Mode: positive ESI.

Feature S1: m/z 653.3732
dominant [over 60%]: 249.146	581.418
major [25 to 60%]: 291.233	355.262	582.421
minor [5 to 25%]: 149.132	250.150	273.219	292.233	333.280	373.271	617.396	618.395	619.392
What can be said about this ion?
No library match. No confident formula. Precursor loses HCl to 617.396. Elutes at 405 s.

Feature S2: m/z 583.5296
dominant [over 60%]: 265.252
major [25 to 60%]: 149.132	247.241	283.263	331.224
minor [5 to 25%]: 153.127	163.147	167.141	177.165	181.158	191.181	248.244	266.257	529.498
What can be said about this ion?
Fragment formulas: 283.263 C18H35O2+, 265.252 C18H33O+, 247.241 C18H31+. Tentatively 12-(12-hydroxyoctadecanoyloxy)octadecanoic acid, CCCCCCC(O)CCCCCCCCCCC(=O)OC(CCCCCC)CCCCCCCCCCC(=O)O or a related isomer (C36H70O5, [M+H]+). Likely class: Fatty Acyls. Elutes at 404 s.
Possible structures for C36H70O5 [M+H]+ (probability): 12-(12-hydroxyoctadecanoyloxy)octadecanoic acid, CCCCCCC(O)CCCCCCCCCCC(=O)OC(CCCCCC)CCCCCCCCCCC(=O)O (23%); 12-(7-hydroxyoctadecanoyloxy)octadecanoic acid, CCCCCCCCCCCC(O)CCCCCC(=O)OC(CCCCCC)CCCCCCCCCCC(=O)O (8%); 2-(12-hydroxyoctadecanoyloxy)octadecanoic acid, CCCCCCCCCCCCCCCCC(OC(=O)CCCCCCCCCCC(O)CCCCCC)C(=O)O (8%); 2-(18-hydroxyoctadecanoyloxy)octadecanoic acid, CCCCCCCCCCCCCCCCC(OC(=O)CCCCCCCCCCCCCCCCCO)C(=O)O (4%); other (57%)

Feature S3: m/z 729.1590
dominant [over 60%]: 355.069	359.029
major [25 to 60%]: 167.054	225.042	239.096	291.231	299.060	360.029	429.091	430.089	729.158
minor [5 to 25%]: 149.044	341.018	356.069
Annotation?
Likely siloxane background ion. Elutes at 407 s.

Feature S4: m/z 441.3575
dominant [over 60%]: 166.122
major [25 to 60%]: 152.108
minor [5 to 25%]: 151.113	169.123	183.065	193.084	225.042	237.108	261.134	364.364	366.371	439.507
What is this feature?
Best ion formula, uncertain: C26H49O5+. This scan alone may not settle the call. Some main peaks are unassigned, so the spectrum may be mixed. Elutes at 403 s.

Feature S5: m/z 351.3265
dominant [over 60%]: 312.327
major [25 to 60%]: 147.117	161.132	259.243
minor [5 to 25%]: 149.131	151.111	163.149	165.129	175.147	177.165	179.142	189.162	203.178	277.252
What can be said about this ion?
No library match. No confident formula. Elutes at 393 s.

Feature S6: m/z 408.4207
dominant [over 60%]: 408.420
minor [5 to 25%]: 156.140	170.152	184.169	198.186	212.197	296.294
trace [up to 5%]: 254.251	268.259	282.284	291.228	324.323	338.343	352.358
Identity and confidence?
Best ion formula, uncertain: C27H54NO+. This scan alone may not settle the call. Elutes at 404 s.

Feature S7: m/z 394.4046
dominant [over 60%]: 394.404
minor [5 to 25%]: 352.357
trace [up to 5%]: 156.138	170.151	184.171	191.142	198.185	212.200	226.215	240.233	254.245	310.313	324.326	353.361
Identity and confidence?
Main product ions: 352.357 C23H46NO+, 212.200 C13H26NO+, 198.185 C12H24NO+, 156.138 C9H18NO+. C26H52NO+; most likely C26H51NO as [M+H]+. No structure assigned. Elutes at 404 s.

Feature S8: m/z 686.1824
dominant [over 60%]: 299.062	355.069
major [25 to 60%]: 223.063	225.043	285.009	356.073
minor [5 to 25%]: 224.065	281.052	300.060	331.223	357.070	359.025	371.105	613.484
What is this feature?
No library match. No confident formula. Elutes at 408 s.

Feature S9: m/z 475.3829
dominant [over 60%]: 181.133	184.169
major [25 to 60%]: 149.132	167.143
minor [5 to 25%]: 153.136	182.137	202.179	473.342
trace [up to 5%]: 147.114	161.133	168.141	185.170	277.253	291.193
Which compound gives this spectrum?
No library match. No confident formula. Fragments with one fitting formula: 167.143 C11H19O+. Elutes at 382 s.

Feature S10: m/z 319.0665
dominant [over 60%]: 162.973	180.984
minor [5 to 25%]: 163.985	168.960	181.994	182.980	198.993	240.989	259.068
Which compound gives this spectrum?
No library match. Candidate ion formulas, none certain: C16H16ClN2OS+ (66% of fragment height). The first would be C16H15ClN2OS as [M+H]+. Elutes at 698 s.

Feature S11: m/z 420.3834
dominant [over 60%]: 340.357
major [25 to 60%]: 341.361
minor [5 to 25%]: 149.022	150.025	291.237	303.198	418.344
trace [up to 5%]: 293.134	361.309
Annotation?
Fragment formulas: 361.309 C24H41O2+, 340.357 C22H46NO+. Ion formula C27H50NO2+; adduct and structure open. Elutes at 373 s.
Possible structures for C27H46O2 [M+NH4]+ (probability): 25-Hydroxycholesterol, CC(CCCC(C)(C)O)C1CCC2C3CC=C4CC(O)CCC4(C)C3CCC12C (30%); cholest-5-ene-3beta,24-diol, CC(C)C(O)CCC(C)C1CCC2C3CC=C4CC(O)CCC4(C)C3CCC12C (10%); 22R-hydroxycholesterol (LMST01010086), CC(C)CCC(O)C(C)C1CCC2C3CC=C4CC(O)CCC4(C)C3CCC12C (9%); 7alpha-Hydroxycholesterol, CC(C)CCCC(C)C1CCC2C3C(O)C=C4CC(O)CCC4(C)C3CCC12C (8%); 26-hydroxycholesterol, CC(CO)CCCC(C)C1CCC2C3CC=C4CC(O)CCC4(C)C3CCC12C (6%); other (37%)

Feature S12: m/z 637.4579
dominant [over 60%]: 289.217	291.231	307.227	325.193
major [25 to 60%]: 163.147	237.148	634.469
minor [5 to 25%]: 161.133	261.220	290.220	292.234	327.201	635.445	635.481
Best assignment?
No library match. No confident formula. Elutes at 405 s.

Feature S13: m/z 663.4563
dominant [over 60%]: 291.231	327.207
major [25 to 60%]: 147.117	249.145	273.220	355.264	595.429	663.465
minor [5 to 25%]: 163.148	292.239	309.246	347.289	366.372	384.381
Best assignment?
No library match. No confident formula. Elutes at 408 s.

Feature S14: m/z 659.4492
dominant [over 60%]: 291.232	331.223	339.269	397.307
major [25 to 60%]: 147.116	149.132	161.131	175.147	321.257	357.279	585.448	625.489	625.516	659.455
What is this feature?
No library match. Candidate ion formulas, none certain: C37H64NaO8+ (73% of fragment height). Precursor loses C2H2O3 to 585.448. Elutes at 391 s.

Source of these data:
Instrument: maXis
This injection: material: synthetic acyl ester mixture with fatty acid C19:2; method: LC-MS/MS, maXis Q-ToF, positive mode; run type: standard
Project: Synthetic mixtures of acyl esters
Keywords: acyl esters, lipid
